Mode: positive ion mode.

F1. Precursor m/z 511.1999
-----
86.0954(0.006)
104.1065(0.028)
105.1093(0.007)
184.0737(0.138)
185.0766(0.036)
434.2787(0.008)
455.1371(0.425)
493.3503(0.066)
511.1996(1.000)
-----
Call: Losses from the precursor: C4H8 to 455.1371. Small ions: 104.1065 C5H14NO+. Formula: undetermined. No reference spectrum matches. Eluted at 129 s.

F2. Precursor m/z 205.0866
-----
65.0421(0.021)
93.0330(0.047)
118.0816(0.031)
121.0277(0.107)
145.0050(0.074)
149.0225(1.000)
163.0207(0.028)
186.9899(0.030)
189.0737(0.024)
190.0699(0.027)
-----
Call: [M+H-H2O]+ of C12H14O4; best candidate, uncertain: Monobutyl phthalate, CCCCOC(=O)c1ccccc1C(=O)O. Class: Benzene and substituted derivatives. A better scan would help confirm this. Eluted at 131 s.
Possible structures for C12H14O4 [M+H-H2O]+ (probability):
  0.53 Monobutyl phthalate, CCCCOC(=O)c1ccccc1C(=O)O
  0.47 none of these
Fragment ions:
  m/z 93.0330 C6H5O+
  m/z 121.0277 C7H5O2+ loss of C5H8O
  m/z 149.0225 C8H5O3+ loss of C4H8

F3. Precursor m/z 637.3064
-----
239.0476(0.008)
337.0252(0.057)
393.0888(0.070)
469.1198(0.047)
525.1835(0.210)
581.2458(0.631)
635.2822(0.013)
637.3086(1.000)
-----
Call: Ion formula probably C33H51O8P2+. This ion alone may not settle the call. Eluted at 155 s.
Fragment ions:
  m/z 393.0888 C15H23O8P2+
  m/z 469.1198 C21H27O8P2+
  m/z 525.1835 C25H35O8P2+
  m/z 581.2458 C29H43O8P2+ loss of C4H8
  m/z 637.3086 C33H51O8P2+ (precursor)

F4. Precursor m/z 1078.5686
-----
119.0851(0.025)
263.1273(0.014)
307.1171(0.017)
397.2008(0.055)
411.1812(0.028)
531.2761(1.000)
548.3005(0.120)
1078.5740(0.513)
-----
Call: Ion formula probably C66H80NO12+. This ion alone may not settle the call. Much of the strong signal is not assigned to this ion. Eluted at 163 s.

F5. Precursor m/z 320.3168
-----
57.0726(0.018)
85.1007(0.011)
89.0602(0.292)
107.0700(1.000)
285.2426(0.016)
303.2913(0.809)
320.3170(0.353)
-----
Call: [M+NH4]+ of C18H38O3; a weak lead is 2-(2-tetradecoxyethoxy)ethanol, CCCCCCCCCCCCCCOCCOCCO or something close to it. Eluted at 169 s.
Possible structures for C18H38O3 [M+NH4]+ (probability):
  0.62 2-(2-tetradecoxyethoxy)ethanol, CCCCCCCCCCCCCCOCCOCCO
  0.38 none of these
Fragment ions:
  m/z 107.0700 C4H11O3+
  m/z 303.2913 C18H39O3+ loss of NH3
  m/z 320.3170 C18H42NO3+ (precursor)

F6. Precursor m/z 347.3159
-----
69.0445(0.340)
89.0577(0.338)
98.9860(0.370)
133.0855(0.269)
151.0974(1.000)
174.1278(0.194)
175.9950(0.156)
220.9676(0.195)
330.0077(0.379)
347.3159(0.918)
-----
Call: Ion formula probably C20H43O4+. Eluted at 166 s.

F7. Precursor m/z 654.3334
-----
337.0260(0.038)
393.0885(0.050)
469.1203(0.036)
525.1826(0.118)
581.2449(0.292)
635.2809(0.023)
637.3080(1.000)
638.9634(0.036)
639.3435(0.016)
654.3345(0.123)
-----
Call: [M+NH4]+ of C33H50O8P2; best candidate, uncertain: CC(C)(C)c1ccc(OP2(=O)OCC3(CO2)COP(=O)(Oc2ccc(C(C)(C)C)cc2C(C)(C)C)OC3)c(C(C)(C)C)c1. Eluted at 155 s.
Possible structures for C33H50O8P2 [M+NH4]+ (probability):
  0.63 CC(C)(C)c1ccc(OP2(=O)OCC3(CO2)COP(=O)(Oc2ccc(C(C)(C)C)cc2C(C)(C)C)OC3)c(C(C)(C)C)c1
  0.37 none of these
Fragment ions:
  m/z 525.1826 C25H35O8P2+
  m/z 581.2449 C29H43O8P2+ loss of C4H11N
  m/z 637.3080 C33H51O8P2+ loss of NH3
  m/z 654.3345 C33H54NO8P2+ (precursor)

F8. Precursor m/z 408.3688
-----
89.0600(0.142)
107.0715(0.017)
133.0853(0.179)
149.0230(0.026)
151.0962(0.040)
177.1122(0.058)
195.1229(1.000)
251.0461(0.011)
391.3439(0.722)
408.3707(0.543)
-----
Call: [M+NH4]+ of C22H46O5; a weak lead is 2-[2-[2-(2-tetradecoxyethoxy)ethoxy]ethoxy]ethanol, CCCCCCCCCCCCCCOCCOCCOCCOCCO or something close to it. Class: Organooxygen compounds. Eluted at 156 s.
Possible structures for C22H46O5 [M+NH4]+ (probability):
  0.51 2-[2-[2-(2-tetradecoxyethoxy)ethoxy]ethoxy]ethanol, CCCCCCCCCCCCCCOCCOCCOCCOCCO
  0.49 none of these
Fragment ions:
  m/z 195.1229 C8H19O5+
  m/z 391.3439 C22H47O5+ loss of NH3
  m/z 408.3707 C22H50NO5+ (precursor)

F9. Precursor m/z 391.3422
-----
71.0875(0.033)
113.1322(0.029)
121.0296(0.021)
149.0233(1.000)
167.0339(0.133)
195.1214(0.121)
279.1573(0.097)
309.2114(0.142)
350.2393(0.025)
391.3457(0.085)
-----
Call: Composition C22H47O5+; not identified further. This ion alone may not settle the call. Eluted at 156 s.

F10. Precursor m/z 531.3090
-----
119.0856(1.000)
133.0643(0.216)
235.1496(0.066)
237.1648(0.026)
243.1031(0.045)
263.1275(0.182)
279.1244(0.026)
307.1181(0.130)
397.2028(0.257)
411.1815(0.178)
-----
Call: Ion formula probably C25H49NaO8P+. This ion alone may not settle the call. Eluted at 154 s.
Fragment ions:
  m/z 119.0856 C9H11+
  m/z 133.0643 C9H9O+
  m/z 235.1496 C18H19+
  m/z 243.1031 C15H15O3+

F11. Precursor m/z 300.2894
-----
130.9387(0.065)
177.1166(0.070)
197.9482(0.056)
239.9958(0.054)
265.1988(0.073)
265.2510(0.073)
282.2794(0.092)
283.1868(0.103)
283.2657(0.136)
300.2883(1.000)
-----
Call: Composition C18H38NO2+; not identified further. Eluted at 153 s.

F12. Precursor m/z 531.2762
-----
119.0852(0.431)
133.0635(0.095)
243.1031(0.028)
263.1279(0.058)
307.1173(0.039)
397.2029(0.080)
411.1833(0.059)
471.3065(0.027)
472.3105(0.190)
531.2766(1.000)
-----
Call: Ion formula probably C33H39O6+. This ion alone may not settle the call. Eluted at 139 s.
Fragment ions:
  m/z 119.0852 C9H11+
  m/z 133.0635 C9H9O+
  m/z 243.1031 C15H15O3+
  m/z 263.1279 C15H19O4+
  m/z 307.1173 C16H19O6+
  m/z 397.2029 C24H29O5+
  m/z 411.1833 C24H27O6+
  m/z 531.2766 C33H39O6+ (precursor)

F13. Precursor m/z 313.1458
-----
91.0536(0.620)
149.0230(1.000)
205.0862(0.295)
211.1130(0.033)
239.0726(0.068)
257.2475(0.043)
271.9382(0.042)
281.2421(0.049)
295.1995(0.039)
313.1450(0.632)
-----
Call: [M+H]+ of C19H20O4; probably Benzyl butyl phthalate, CCCCOC(=O)c1ccccc1C(=O)OCc1ccccc1 or a near isomer. Class: Benzene and substituted derivatives. Eluted at 161 s.
Possible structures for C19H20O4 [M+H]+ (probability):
  0.71 Benzyl butyl phthalate, CCCCOC(=O)c1ccccc1C(=O)OCc1ccccc1
  0.29 none of these
Fragment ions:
  m/z 91.0536 C7H7+
  m/z 149.0230 C8H5O3+
  m/z 205.0862 C12H13O3+
  m/z 313.1450 C19H21O4+ (precursor)

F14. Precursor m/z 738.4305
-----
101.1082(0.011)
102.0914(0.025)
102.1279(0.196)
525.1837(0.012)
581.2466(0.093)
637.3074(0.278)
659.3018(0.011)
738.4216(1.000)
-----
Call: Small ions: 102.1279 C6H16N+. Ranked ion formulas (unconfirmed): C35H64NO15+, score 0.39. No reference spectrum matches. Eluted at 158 s.

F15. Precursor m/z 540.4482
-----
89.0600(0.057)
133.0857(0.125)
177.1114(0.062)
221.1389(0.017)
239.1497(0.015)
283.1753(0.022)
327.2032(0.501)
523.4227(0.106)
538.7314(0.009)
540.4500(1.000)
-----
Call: Ion C28H62NO8+, likely [M+NH4]+ of C28H58O8; structure open. Eluted at 144 s.
Possible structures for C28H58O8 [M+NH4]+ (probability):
  0.26 CCCCCCCCCCCCCCOCCOCCOCCOCCOCCOCCOCCO
  0.06 CCCCCCCCCCCCC(C)OCCOCCOCCOCCOCCOCCOCCO (in silico)
  0.68 none of these
Fragment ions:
  m/z 283.1753 C12H27O7+
  m/z 327.2032 C14H31O8+
  m/z 523.4227 C28H59O8+ loss of NH3
  m/z 540.4500 C28H62NO8+ (precursor)

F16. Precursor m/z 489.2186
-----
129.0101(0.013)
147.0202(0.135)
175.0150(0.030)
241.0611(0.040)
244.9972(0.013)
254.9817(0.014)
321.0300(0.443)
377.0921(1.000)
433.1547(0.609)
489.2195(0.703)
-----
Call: Ion formula probably C23H39O7P2+. This ion alone may not settle the call. Eluted at 126 s.
Fragment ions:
  m/z 147.0202 C5H8O3P+
  m/z 241.0611 C11H14O4P+
  m/z 321.0300 C11H15O7P2+
  m/z 377.0921 C15H23O7P2+
  m/z 433.1547 C19H31O7P2+ loss of C4H8
  m/z 489.2195 C23H39O7P2+ (precursor)

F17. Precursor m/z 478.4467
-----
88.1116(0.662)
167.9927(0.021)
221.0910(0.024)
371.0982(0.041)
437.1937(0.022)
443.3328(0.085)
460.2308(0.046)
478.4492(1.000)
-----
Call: Small ions: 88.1116 C5H14N+. Ranked ion formulas (unconfirmed): C34H56N+, score 0.19. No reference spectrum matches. Eluted at 158 s.

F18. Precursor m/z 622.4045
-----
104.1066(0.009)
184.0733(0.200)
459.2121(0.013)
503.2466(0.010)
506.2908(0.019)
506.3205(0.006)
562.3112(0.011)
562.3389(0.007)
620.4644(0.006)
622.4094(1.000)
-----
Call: Ion C31H61NO9P+, likely [M+H]+ of C31H60NO9P; structure open. Eluted at 155 s.
Fragment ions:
  m/z 104.1066 C5H14NO+
  m/z 184.0733 C5H15NO4P+
  m/z 506.2908 C24H45NO8P+
  m/z 622.4094 C31H61NO9P+ (precursor)

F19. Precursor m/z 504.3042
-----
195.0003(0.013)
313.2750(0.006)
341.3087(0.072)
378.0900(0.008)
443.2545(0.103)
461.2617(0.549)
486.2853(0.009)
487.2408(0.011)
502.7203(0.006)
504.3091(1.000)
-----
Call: A weak lead: LPE 18:0, C23H48NO7P, [M+Na]+. Eluted at 156 s.
Fragment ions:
  m/z 443.2545 C21H41NaO6P+ loss of C2H7NO
  m/z 461.2617 C21H43NaO7P+ loss of C2H5N
  m/z 504.3091 C23H48NNaO7P+ (precursor)

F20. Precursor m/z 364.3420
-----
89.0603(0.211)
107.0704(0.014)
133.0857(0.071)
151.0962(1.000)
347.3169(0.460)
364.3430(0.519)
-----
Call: [M+NH4]+ of C20H42O4; probably 2-[2-(2-tetradecoxyethoxy)ethoxy]ethanol, CCCCCCCCCCCCCCOCCOCCOCCO or a near isomer. Class: Organooxygen compounds. Eluted at 167 s.
Possible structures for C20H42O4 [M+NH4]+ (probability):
  0.72 2-[2-(2-tetradecoxyethoxy)ethoxy]ethanol, CCCCCCCCCCCCCCOCCOCCOCCO
  0.28 none of these
Fragment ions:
  m/z 151.0962 C6H15O4+
  m/z 347.3169 C20H43O4+ loss of NH3
  m/z 364.3430 C20H46NO4+ (precursor)

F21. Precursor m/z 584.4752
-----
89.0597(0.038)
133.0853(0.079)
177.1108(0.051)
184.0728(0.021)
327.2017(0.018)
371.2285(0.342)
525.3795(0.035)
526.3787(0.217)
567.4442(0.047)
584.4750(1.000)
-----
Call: [M+NH4]+ of C30H62O9; a weak lead is CCCCCCCCCCCCCCOCCOCCOCCOCCOCCOCCOCCOCCO or something close to it. Class: Organooxygen compounds. Eluted at 137 s.
Possible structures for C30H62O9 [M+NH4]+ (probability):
  0.39 CCCCCCCCCCCCCCOCCOCCOCCOCCOCCOCCOCCOCCO
  0.05 CCCCCCCCCCCCC(C)OCCOCCOCCOCCOCCOCCOCCOCCO (in silico)
  0.56 none of these
Fragment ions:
  m/z 89.0597 C4H9O2+
  m/z 133.0853 C6H13O3+
  m/z 177.1108 C8H17O4+
  m/z 327.2017 C14H31O8+
  m/z 371.2285 C16H35O9+
  m/z 567.4442 C30H63O9+ loss of NH3
  m/z 584.4750 C30H66NO9+ (precursor)

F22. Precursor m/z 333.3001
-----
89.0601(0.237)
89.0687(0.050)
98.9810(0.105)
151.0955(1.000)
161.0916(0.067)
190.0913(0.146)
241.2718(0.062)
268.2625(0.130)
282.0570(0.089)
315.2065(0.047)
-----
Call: Ion formula probably C19H41O4+. Eluted at 136 s.
Possible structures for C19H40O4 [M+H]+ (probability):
  0.42 2-[2-(2-tridecoxyethoxy)ethoxy]ethanol, CCCCCCCCCCCCCOCCOCCOCCO
  0.58 none of these
Fragment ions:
  m/z 151.0955 C6H15O4+

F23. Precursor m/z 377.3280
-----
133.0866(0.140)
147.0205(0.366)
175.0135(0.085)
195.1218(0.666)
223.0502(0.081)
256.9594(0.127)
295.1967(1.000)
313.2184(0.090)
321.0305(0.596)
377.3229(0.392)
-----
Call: Ion formula probably C21H45O5+. A better scan would help confirm this. Eluted at 131 s.

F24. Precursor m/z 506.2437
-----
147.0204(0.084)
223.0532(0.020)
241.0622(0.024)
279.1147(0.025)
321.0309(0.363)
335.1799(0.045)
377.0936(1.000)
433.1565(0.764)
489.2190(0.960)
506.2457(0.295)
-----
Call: Ion C23H42NO7P2+, likely [M+NH4]+ of C23H38O7P2; structure open. Eluted at 124 s.
Possible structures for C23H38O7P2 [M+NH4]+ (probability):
  0.18 CC(C)(C)c1cc(C(C)(C)C)c(OP2OCC3(CO2)COP(=O)(O)OC3)c(C(C)(C)C)c1 (in silico)
  0.82 none of these
Fragment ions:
  m/z 147.0204 C5H8O3P+
  m/z 321.0309 C11H15O7P2+
  m/z 377.0936 C15H23O7P2+
  m/z 433.1565 C19H31O7P2+ loss of C4H11N
  m/z 489.2190 C23H39O7P2+ loss of NH3
  m/z 506.2457 C23H42NO7P2+ (precursor)

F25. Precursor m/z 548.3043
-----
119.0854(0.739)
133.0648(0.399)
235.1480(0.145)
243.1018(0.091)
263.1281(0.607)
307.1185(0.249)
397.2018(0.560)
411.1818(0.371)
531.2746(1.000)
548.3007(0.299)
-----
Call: Ion C33H42NO6+, likely [M+NH4]+ of C33H38O6; structure open. Eluted at 132 s.
Fragment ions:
  m/z 119.0854 C9H11+
  m/z 133.0648 C9H9O+
  m/z 235.1480 C18H19+
  m/z 243.1018 C15H15O3+
  m/z 263.1281 C15H19O4+
  m/z 307.1185 C16H19O6+
  m/z 397.2018 C24H29O5+
  m/z 411.1818 C24H27O6+
  m/z 531.2746 C33H39O6+ loss of NH3
  m/z 548.3007 C33H42NO6+ (precursor)

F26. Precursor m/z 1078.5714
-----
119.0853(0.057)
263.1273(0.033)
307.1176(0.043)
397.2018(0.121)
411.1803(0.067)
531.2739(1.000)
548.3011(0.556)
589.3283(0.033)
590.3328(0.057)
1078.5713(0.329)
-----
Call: Ion formula probably C66H80NO12+. This ion alone may not settle the call. Much of the strong signal is not assigned to this ion. Eluted at 128 s.

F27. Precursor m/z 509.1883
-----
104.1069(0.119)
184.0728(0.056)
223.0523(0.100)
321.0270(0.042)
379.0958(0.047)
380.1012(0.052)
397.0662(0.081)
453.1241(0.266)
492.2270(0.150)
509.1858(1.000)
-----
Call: Losses from the precursor: C4H8 to 453.1241. Small ions: 104.1069 C5H14NO+. Formula: undetermined. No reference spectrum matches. Eluted at 126 s.

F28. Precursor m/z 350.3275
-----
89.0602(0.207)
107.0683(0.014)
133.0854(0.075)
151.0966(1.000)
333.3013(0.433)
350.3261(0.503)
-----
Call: [M+NH4]+ of C19H40O4; a weak lead is 2-[2-(2-tridecoxyethoxy)ethoxy]ethanol, CCCCCCCCCCCCCOCCOCCOCCO or something close to it. Class: Organooxygen compounds. Eluted at 137 s.
Possible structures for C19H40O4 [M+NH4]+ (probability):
  0.51 2-[2-(2-tridecoxyethoxy)ethoxy]ethanol, CCCCCCCCCCCCCOCCOCCOCCO
  0.49 none of these
Fragment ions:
  m/z 151.0966 C6H15O4+
  m/z 333.3013 C19H41O4+ loss of NH3
  m/z 350.3261 C19H44NO4+ (precursor)

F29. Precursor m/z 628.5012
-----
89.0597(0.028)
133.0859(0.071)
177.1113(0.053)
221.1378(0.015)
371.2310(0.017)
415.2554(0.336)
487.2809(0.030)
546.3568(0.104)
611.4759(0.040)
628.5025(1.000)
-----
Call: Ion C32H70NO10+, likely [M+NH4]+ of C32H66O10; structure open. Class: Organooxygen compounds. Eluted at 135 s.
Possible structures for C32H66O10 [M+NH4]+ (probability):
  0.44 CCCCCCCCCCCCCCOCCOCCOCCOCCOCCOCCOCCOCCOCCO
  0.03 CCCCCCCCCCCCC(C)OCCOCCOCCOCCOCCOCCOCCOCCOCCO (in silico)
  0.53 none of these
Fragment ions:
  m/z 89.0597 C4H9O2+
  m/z 133.0859 C6H13O3+
  m/z 177.1113 C8H17O4+
  m/z 221.1378 C10H21O5+
  m/z 415.2554 C18H39O10+
  m/z 611.4759 C32H67O10+ loss of NH3

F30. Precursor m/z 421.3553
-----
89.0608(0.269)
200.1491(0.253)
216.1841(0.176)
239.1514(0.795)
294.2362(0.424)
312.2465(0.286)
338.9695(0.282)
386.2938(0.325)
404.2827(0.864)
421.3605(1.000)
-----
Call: Small ions: 89.0608 C4H9O2+. Formula: undetermined. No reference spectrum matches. Eluted at 126 s.

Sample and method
Organism or sample type: Mus musculus
This injection: time: 24 weeks of age; treatment: high-fat diet; strain: C57BL/6; material: plasma
Data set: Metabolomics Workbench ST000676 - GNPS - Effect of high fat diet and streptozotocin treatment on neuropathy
